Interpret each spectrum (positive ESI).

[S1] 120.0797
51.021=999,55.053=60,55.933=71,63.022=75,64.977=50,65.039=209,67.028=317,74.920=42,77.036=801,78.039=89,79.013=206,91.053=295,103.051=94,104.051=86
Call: The ion is C8H10N+. This scan alone may not settle the call. Much of the strong signal is not assigned to this ion. Elutes at 90 s.

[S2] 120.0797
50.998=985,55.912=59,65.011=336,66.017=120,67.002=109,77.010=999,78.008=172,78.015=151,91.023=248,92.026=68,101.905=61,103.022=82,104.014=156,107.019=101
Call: Tentative composition C8H10N+. This scan alone may not settle the call. Much of the strong signal is not assigned to this ion. Elutes at 82 s.

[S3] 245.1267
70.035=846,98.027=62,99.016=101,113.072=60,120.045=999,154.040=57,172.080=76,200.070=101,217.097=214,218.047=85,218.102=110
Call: [M+H]+ of C14H16N2O2; a weak lead is cyclo(L-Phe-D-Pro), O=C1NC(Cc2ccccc2)C(=O)N2CCCC12 or something close to it. This scan alone may not settle the call. Confidence 0.51. Elutes at 78 s.
Fragment ions: 113.072 C5H9N2O+ | 120.045 C7H6NO+ | 200.070 C12H10NO2+ (C2H7N lost) | 217.097 C12H13N2O2+ (C2H4 lost)
Possible structures for C14H16N2O2 [M+H]+ (probability): cyclo(L-Phe-D-Pro), O=C1NC(Cc2ccccc2)C(=O)N2CCCC12, p=25% | something else, p=75%

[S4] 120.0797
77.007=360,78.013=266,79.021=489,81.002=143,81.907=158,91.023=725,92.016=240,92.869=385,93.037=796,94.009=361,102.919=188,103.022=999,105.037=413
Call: Tentative composition C8H10N+. This scan alone may not settle the call. Elutes at 78 s.

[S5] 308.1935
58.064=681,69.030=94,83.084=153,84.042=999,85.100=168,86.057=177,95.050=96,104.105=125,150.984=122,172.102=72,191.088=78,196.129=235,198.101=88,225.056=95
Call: Tentative composition C16H26N3O3+. This scan alone may not settle the call. Much of the strong signal is not assigned to this ion. Elutes at 87 s.

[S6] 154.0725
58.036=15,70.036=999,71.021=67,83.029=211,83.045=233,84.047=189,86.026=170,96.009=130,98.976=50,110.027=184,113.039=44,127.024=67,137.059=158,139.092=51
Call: Tentative composition C5H8N5O+. This scan alone may not settle the call. Elutes at 78 s.

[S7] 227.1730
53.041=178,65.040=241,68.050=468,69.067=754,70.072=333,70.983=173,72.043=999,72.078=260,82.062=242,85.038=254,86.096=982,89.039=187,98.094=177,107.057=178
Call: The ion is C12H23N2O2+. This scan alone may not settle the call. Much of the strong signal is not assigned to this ion. Elutes at 87 s.

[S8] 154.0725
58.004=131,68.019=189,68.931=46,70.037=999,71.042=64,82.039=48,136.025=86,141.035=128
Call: Tentative composition C5H8N5O+. This scan alone may not settle the call. Much of the strong signal is not assigned to this ion. Elutes at 79 s.

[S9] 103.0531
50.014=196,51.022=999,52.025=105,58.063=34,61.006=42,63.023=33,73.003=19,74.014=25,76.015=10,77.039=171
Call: The ion is C8H7+. This scan alone may not settle the call. Confidence 0.95. Elutes at 85 s.
Fragment ions: 51.022 C4H3+ (C4H4 lost) | 77.039 C6H5+ (C2H2 lost)

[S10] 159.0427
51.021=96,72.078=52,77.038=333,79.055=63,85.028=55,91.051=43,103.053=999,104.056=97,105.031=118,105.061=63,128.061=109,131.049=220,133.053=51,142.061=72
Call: Likely formula C10H6O2 ([M+H]+, ion C10H7O2+). Confidence 0.77. Elutes at 86 s.
Fragment ions: 51.021 C4H3+ | 77.038 C6H5+ (C4H2O2 lost) | 103.053 C8H7+ (C2O2 lost) | 131.049 C9H7O+ (CO lost)
Possible structures (probability): 1,4-Naphthoquinone, O=C1C=CC(=O)c2ccccc21 as [M+H]+, p=22% | 1,2-Naphthoquinone, O=C1C=Cc2ccccc2C1=O as [M+H]+, p=10% | 4-oxo-4-phenylbut-2-enoic acid, O=C(O)C=CC(=O)c1ccccc1 as [M+H-H2O]+, p=5% | 3-methylideneindene-1,2-dione, C=C1C(=O)C(=O)c2ccccc21 as [M+H]+, p=3% | something else, p=60%

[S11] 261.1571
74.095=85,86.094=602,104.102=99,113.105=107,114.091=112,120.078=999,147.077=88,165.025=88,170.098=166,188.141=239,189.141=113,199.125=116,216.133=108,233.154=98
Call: Tentative composition C15H21N2O2+. Much of the strong signal is not assigned to this ion. Elutes at 90 s.

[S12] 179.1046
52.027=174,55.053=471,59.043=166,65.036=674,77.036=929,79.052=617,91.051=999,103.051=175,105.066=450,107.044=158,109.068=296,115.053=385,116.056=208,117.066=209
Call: The ion is C11H15O2+. This scan alone may not settle the call. Much of the strong signal is not assigned to this ion. Elutes at 83 s.

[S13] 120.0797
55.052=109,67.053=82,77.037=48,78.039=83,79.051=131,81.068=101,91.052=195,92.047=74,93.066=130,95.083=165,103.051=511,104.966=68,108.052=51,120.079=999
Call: The ion is C8H10N+. Elutes at 90 s.

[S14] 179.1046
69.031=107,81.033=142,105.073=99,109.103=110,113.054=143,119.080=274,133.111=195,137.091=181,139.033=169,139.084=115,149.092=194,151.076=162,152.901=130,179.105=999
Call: The ion is C11H15O2+. This scan alone may not settle the call. Elutes at 85 s.

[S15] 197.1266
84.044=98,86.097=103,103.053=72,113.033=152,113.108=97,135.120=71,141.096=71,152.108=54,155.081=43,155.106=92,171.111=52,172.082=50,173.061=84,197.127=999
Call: [M+H]+ of C10H16N2O2; a weak lead is Fasoracetam, O=C1CCC(C(=O)N2CCCCC2)N1 or something close to it. Confidence 0.59. Elutes at 80 s.
Fragment ions: 84.044 C4H6NO+ | 86.097 C5H12N+ | 103.053 C8H7+ (C2H10N2O2 lost) | 113.033 C4H5N2O2+ (C6H12 lost) | 113.108 C6H13N2+ (C4H4O2 lost) | 152.108 C9H14NO+ (CH3NO lost) | 155.081 C7H11N2O2+ (C3H6 lost) | 155.106 C9H15O2+ (CH2N2 lost) | 171.111 C8H15N2O2+ (C2H2 lost) | 197.127 C10H17N2O2+ (precursor)
Possible structures for C10H16N2O2 [M+H]+ (probability): Fasoracetam, O=C1CCC(C(=O)N2CCCCC2)N1, p=43% | something else, p=57%

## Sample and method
Species: Antarctic bacteria
MS platform: Agilent QTOF
Sample metadata: medium: CGA; treatment: untreated control
Dataset: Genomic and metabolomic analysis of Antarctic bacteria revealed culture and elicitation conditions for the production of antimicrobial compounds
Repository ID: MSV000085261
